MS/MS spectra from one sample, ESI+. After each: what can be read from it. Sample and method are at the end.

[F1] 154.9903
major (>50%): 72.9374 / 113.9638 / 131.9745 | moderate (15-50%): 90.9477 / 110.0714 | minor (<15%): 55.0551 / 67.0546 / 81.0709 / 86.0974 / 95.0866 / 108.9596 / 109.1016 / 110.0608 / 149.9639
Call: Reads as iron adduct ion (FeC4H7N2O+). Elutes at 203 s.

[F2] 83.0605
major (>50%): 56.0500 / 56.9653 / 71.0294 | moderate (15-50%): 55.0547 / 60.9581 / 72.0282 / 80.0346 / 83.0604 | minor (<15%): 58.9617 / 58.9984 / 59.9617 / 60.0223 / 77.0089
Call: Ion formula C4H7N2+; adduct and structure open. A better scan would help confirm this. Some main peaks are unassigned, so the spectrum may be mixed. Elutes at 204 s.

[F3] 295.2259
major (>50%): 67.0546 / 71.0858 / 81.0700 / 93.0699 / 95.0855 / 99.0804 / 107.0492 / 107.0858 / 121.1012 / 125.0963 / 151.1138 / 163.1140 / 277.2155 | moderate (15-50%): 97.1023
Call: Losses from the precursor: H2O to 277.2155. By mass alone: 121.1012 C9H13+, 107.0858 C8H11+, 97.1023 C7H13+, 95.0855 C7H11+, 93.0699 C7H9+, 81.0700 C6H9+, 71.0858 C5H11+, 67.0546 C5H7+. Elutes at 204 s.

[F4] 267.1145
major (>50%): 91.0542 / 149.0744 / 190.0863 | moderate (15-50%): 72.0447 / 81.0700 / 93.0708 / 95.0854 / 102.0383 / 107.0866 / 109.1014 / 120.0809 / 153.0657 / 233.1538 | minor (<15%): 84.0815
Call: [M+H]+ of C13H18N2O2S, probably 3-[(2-phenylacetyl)amino]-N-(2-sulfanylethyl)propanamide, O=C(CCNC(=O)Cc1ccccc1)NCCS. Elutes at 204 s.
Peak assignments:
72.0447 C3H6NO+
81.0700 C6H9+
84.0815 C5H10N+
91.0542 C7H7+ benzyl/tropylium
93.0708 C7H9+ from *Cc1ccccc1
95.0854 C7H11+
102.0383 C4H8NS+
107.0866 C8H11+
109.1014 C8H13+
120.0809 C8H10N+
149.0744 C5H13N2OS+ from *NCCC(=O)NCCS
153.0657 C7H9N2O2+
190.0863 C11H12NO2+ from *C(=O)CCNC(=O)Cc1ccccc1
Structure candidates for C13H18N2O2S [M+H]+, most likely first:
3-[(2-phenylacetyl)amino]-N-(2-sulfanylethyl)propanamide, O=C(CCNC(=O)Cc1ccccc1)NCCS (74%)
none of these (26%)

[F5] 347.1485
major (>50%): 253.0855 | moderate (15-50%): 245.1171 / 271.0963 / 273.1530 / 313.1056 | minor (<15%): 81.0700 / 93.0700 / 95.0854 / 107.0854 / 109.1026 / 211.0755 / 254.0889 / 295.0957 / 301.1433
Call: Likely formula C19H22O6 ([M+H]+, ion C19H23O6+). Elutes at 204 s.
Peak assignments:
81.0700 C6H9+
93.0700 C7H9+
95.0854 C7H11+
107.0854 C8H11+
109.1026 C8H13+
211.0755 C14H11O2+
245.1171 C15H17O3+
253.0855 C16H13O3+ (C3H10O3 lost)
271.0963 C16H15O4+ (C3H8O2 lost)
295.0957 C18H15O4+ (CH8O2 lost)
301.1433 C18H21O4+ (CH2O2 lost)
313.1056 C18H17O5+ (CH6O lost)

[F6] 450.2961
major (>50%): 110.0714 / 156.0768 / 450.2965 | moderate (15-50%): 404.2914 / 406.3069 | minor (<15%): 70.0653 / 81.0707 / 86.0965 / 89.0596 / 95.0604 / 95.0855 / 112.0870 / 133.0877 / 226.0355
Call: Ion formula C24H40N3O5+; adduct and structure open. Likely class: Carboxylic acids and derivatives. A better scan would help confirm this. Elutes at 205 s.
Peak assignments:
70.0653 C4H8N+
81.0707 C6H9+
86.0965 C5H12N+
95.0604 C5H7N2+
95.0855 C7H11+
110.0714 C5H8N3+
112.0870 C5H10N3+
156.0768 C6H10N3O2+
404.2914 C23H38N3O3+ (CH2O2 lost)
406.3069 C23H40N3O3+ (CO2 lost)
450.2965 C24H40N3O5+ (precursor)

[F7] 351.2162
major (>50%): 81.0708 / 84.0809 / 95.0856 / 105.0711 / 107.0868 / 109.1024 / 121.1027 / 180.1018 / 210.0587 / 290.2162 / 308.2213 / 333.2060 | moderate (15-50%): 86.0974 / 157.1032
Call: Losses from the precursor: H2O to 333.2060. By mass alone: 109.1024 C8H13+, 107.0868 C8H11+, 105.0711 C8H9+, 95.0856 C7H11+, 86.0974 C5H12N+, 84.0809 C5H10N+, 81.0708 C6H9+. Elutes at 205 s.

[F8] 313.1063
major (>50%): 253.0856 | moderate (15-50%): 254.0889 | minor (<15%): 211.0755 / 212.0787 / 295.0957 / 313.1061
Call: Best ion formula, uncertain: C18H17O5+. Elutes at 206 s.
Peak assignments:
211.0755 C14H11O2+
253.0856 C16H13O3+ (C2H4O2 lost)
313.1061 C18H17O5+ (precursor)
Structure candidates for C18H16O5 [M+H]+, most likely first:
Combretastatin D-1, O=C1CCc2ccc(O)c(c2)Oc2ccc(cc2)C2OC2CO1 (26%)
O=C1CCc2ccc(O)c(c2)Oc2cccc(c2)C2OC2CO1 (4%)
none of these (70%)

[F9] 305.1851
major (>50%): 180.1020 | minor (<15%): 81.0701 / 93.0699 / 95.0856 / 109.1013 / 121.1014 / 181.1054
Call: Ranked ion formulas (unconfirmed): C17H25N2O3+ (91% of fragment height). Elutes at 207 s.

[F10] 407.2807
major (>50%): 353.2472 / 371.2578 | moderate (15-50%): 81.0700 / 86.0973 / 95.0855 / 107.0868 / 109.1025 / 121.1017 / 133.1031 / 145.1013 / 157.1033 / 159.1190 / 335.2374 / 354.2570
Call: Losses from the precursor: 2 H2O to 371.2578, 3 H2O to 353.2472. By mass alone: 145.1013 C11H13+, 121.1017 C9H13+, 109.1025 C8H13+, 107.0868 C8H11+, 95.0855 C7H11+, 86.0973 C5H12N+, 81.0700 C6H9+. Elutes at 207 s.

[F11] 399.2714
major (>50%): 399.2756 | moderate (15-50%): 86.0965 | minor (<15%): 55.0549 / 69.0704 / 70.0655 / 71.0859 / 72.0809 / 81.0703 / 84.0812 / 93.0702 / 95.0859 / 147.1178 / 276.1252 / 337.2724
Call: By mass alone: 147.1178 C11H15+, 95.0859 C7H11+, 93.0702 C7H9+, 86.0965 C5H12N+, 84.0812 C5H10N+, 81.0703 C6H9+, 72.0809 C4H10N+, 71.0859 C5H11+, 70.0655 C4H8N+, 69.0704 C5H9+, 55.0549 C4H7+. Elutes at 207 s.

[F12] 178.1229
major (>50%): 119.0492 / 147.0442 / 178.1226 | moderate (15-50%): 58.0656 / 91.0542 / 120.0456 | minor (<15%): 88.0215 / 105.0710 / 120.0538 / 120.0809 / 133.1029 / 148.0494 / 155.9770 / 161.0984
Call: Ion formula C11H16NO+; adduct and structure open. Elutes at 207 s.
Peak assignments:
58.0656 C3H8N+
91.0542 C7H7+ (C4H9NO lost)
105.0710 C8H9+ (C3H7NO lost)
119.0492 C8H7O+ (C3H9N lost)
120.0456 C7H6NO+ (C4H10 lost)
120.0809 C8H10N+ (C3H6O lost)
178.1226 C11H16NO+ (precursor)
Structure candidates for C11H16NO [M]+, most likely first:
(2-formylphenyl)methyl-trimethylazanium, C[N+](C)(C)Cc1ccccc1C=O (31%)
trimethyl(phenacyl)azanium, C[N+](C)(C)CC(=O)c1ccccc1 (18%)
(3-formylphenyl)methyl-trimethylazanium, C[N+](C)(C)Cc1cccc(C=O)c1 (11%)
none of these (40%)

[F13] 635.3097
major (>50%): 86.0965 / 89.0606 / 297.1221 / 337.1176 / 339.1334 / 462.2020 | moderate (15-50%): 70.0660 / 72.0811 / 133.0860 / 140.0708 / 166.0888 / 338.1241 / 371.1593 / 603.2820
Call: Likely formula C34H42N4O8 ([M+H]+, ion C34H43N4O8+). Elutes at 208 s.
Peak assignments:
70.0660 C4H8N+
72.0811 C4H10N+
86.0965 C5H12N+
140.0708 C7H10NO2+
297.1221 C17H17N2O3+
337.1176 C19H17N2O4+
338.1241 C16H20NO7+
339.1334 C19H19N2O4+
462.2020 C26H28N3O5+
603.2820 C33H39N4O7+ (CH4O lost)
Structure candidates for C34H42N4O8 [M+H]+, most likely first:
CCC1=C(C)C(Cc2[nH]c(C3c4[nH]c(CC5NC(=O)C(C)=C5CCO)c(C)c4C(=O)C3C(=O)OC)c(CCC(=O)O)c2C)NC1=O (in silico) (12%)
none of these (88%)

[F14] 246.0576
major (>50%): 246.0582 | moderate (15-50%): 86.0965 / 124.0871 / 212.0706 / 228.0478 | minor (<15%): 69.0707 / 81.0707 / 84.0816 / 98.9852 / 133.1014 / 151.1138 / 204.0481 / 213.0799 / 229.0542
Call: Likely formula C13H11NO2S ([M+H]+, ion C13H12NO2S+). Elutes at 210 s.

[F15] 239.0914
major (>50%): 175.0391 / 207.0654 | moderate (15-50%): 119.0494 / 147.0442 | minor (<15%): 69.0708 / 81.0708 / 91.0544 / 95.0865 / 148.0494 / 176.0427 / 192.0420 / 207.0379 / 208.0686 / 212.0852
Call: [M+H]+ of C12H14O5, probably Methyl sinapate, COC(=O)C=Cc1cc(OC)c(O)c(OC)c1. Elutes at 210 s.
Peak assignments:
81.0708 C6H9+
91.0544 C7H7+ benzyl/tropylium
95.0865 C7H11+
119.0494 C8H7O+
147.0442 C9H7O2+ coumaroyl acylium
175.0391 C10H7O3+ (C2H8O2 lost)
207.0654 C11H11O4+ (CH4O lost)
Structure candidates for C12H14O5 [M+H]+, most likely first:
Methyl sinapate, COC(=O)C=Cc1cc(OC)c(O)c(OC)c1 (75%)
methyl 5-hydroxy-4-methoxy-2-(1-methoxyethenyl)benzoate, C=C(OC)c1cc(OC)c(O)cc1C(=O)OC (7%)
none of these (18%)

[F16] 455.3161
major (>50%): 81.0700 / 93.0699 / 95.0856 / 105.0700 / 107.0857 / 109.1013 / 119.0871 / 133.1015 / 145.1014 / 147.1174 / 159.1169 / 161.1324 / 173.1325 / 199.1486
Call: By mass alone: 173.1325 C13H17+, 161.1324 C12H17+, 159.1169 C12H15+, 147.1174 C11H15+, 145.1014 C11H13+, 133.1015 C10H13+, 109.1013 C8H13+, 107.0857 C8H11+, 105.0700 C8H9+, 95.0856 C7H11+, 93.0699 C7H9+, 81.0700 C6H9+. Elutes at 210 s.

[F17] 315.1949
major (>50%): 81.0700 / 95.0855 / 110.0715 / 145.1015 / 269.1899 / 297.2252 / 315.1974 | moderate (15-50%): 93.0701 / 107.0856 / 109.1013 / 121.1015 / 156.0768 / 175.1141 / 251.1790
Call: Losses from the precursor: CH2O2 to 269.1899, CH2O2 + H2O to 251.1790. By mass alone: 145.1015 C11H13+, 121.1015 C9H13+, 109.1013 C8H13+, 107.0856 C8H11+, 95.0855 C7H11+, 93.0701 C7H9+, 81.0700 C6H9+. Elutes at 211 s.

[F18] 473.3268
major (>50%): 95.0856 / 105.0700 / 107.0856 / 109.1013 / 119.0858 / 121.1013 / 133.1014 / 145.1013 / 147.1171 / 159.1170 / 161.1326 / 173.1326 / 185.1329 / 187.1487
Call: By mass alone: 173.1326 C13H17+, 161.1326 C12H17+, 159.1170 C12H15+, 147.1171 C11H15+, 145.1013 C11H13+, 133.1014 C10H13+, 121.1013 C9H13+, 119.0858 C9H11+, 109.1013 C8H13+, 107.0856 C8H11+, 105.0700 C8H9+, 95.0856 C7H11+. Elutes at 211 s.

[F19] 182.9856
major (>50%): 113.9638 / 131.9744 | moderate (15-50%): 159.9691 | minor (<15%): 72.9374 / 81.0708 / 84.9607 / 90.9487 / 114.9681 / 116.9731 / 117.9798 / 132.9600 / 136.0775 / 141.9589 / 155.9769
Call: Likely inorganic or metal-containing ion. Elutes at 212 s.

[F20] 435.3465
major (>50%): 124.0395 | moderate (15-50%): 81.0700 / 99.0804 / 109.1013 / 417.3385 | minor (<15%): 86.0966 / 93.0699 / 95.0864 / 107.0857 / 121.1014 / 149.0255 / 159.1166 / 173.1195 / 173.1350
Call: Losses from the precursor: H2O to 417.3385. By mass alone: 159.1166 C12H15+, 121.1014 C9H13+, 109.1013 C8H13+, 107.0857 C8H11+, 95.0864 C7H11+, 93.0699 C7H9+, 86.0966 C5H12N+, 81.0700 C6H9+. Elutes at 213 s.

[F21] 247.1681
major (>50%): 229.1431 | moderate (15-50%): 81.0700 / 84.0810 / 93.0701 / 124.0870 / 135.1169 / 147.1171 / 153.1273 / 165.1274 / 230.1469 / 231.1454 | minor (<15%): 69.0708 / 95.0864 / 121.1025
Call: By mass alone: 147.1171 C11H15+, 135.1169 C10H15+, 121.1025 C9H13+, 95.0864 C7H11+, 93.0701 C7H9+, 84.0810 C5H10N+, 81.0700 C6H9+, 69.0708 C5H9+. Elutes at 213 s.

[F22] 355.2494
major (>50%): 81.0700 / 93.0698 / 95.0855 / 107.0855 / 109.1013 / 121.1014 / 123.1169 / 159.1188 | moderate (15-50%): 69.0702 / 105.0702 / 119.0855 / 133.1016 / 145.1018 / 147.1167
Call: By mass alone: 147.1167 C11H15+, 145.1018 C11H13+, 133.1016 C10H13+, 123.1169 C9H15+, 121.1014 C9H13+, 119.0855 C9H11+, 109.1013 C8H13+, 107.0855 C8H11+, 105.0702 C8H9+, 95.0855 C7H11+, 93.0698 C7H9+, 81.0700 C6H9+, 69.0702 C5H9+. Elutes at 214 s.

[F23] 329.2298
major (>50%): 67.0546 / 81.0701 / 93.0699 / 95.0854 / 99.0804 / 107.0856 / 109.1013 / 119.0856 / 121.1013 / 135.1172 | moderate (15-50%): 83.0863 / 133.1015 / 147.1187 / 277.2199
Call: By mass alone: 135.1172 C10H15+, 133.1015 C10H13+, 121.1013 C9H13+, 119.0856 C9H11+, 109.1013 C8H13+, 107.0856 C8H11+, 95.0854 C7H11+, 93.0699 C7H9+, 83.0863 C6H11+, 81.0701 C6H9+, 67.0546 C5H7+. Elutes at 214 s.

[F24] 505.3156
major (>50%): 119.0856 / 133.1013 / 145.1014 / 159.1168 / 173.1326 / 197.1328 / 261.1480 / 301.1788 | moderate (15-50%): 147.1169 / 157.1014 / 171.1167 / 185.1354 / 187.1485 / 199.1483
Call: By mass alone: 173.1326 C13H17+, 171.1167 C13H15+, 159.1168 C12H15+, 157.1014 C12H13+, 147.1169 C11H15+, 145.1014 C11H13+, 133.1013 C10H13+, 119.0856 C9H11+. Elutes at 215 s.

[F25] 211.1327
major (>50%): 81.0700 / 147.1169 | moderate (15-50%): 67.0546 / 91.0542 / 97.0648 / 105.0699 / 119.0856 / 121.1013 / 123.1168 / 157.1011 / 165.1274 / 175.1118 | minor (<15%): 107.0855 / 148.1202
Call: A weak lead: FA 12:2;O2, C12H20O4, [M+H-H2O]+. Elutes at 215 s.
Peak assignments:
67.0546 C5H7+
81.0700 C6H9+
91.0542 C7H7+
97.0648 C6H9O+
105.0699 C8H9+
107.0855 C8H11+
119.0856 C9H11+ (C3H8O3 lost)
121.1013 C9H13+ (C3H6O3 lost)
123.1168 C9H15+ (C3H4O3 lost)
147.1169 C11H15+ (CH2O2 + H2O lost)
157.1011 C12H13+ (3 H2O lost)
165.1274 C11H17O+ (CH2O2 lost)
175.1118 C12H15O+ (2 H2O lost)

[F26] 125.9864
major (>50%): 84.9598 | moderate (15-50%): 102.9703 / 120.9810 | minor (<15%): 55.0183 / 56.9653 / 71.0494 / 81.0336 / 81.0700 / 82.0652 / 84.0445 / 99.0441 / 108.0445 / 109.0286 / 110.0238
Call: Reads as calcium adduct ion (CaC3H4NO2+). Elutes at 216 s.

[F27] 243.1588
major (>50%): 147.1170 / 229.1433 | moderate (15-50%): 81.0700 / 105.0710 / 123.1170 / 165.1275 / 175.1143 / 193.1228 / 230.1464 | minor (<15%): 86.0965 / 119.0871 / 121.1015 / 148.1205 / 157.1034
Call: By mass alone: 123.1170 C9H15+, 121.1015 C9H13+, 86.0965 C5H12N+, 81.0700 C6H9+. Elutes at 216 s.

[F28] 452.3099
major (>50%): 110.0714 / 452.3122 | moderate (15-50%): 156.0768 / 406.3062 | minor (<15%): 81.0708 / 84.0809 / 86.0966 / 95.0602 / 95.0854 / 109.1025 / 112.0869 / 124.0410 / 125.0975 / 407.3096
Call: Likely formula C24H41N3O5 ([M+H]+, ion C24H42N3O5+). Likely class: Carboxylic acids and derivatives. A better scan would help confirm this. Elutes at 216 s.
Peak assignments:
81.0708 C6H9+
84.0809 C5H10N+
86.0966 C5H12N+
95.0602 C5H7N2+
95.0854 C7H11+
109.1025 C8H13+
110.0714 C5H8N3+
112.0869 C5H10N3+
156.0768 C6H10N3O2+
406.3062 C23H40N3O3+ (CH2O2 lost)
452.3122 C24H42N3O5+ (precursor)
Structure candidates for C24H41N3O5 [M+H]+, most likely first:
O=C(O)CCCCCCCCCCCCCCCCC(=O)NC(Cc1cnc[nH]1)C(=O)O (in silico) (10%)
O=C(CCCCCCCC1OC1CCCCCCCCO)NC(Cc1cnc[nH]1)C(=O)O (in silico) (3%)
none of these (87%)

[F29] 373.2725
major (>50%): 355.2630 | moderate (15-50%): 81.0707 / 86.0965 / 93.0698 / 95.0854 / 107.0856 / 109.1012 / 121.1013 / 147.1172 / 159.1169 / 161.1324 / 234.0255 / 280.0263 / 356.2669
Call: Losses from the precursor: H2O to 355.2630. By mass alone: 161.1324 C12H17+, 159.1169 C12H15+, 147.1172 C11H15+, 121.1013 C9H13+, 109.1012 C8H13+, 107.0856 C8H11+, 95.0854 C7H11+, 93.0698 C7H9+, 86.0965 C5H12N+, 81.0707 C6H9+. Elutes at 216 s.

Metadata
Species: Mus musculus
MS platform: Q-Exactive
Preparation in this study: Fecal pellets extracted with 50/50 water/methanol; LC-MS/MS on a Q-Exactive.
Setting: On counter
Genotype: LDLR knockout
Time: collection 1
Material: feces
Extract: 50/50 water/methanol
Treatment: room air control
Cage: 8
Medium: high-fat diet
Dose: 6 weeks
Latitude and longitude as deposited: 32.84 N, 117.26 W
Dataset: Mouse Fecal Metabolites
MassIVE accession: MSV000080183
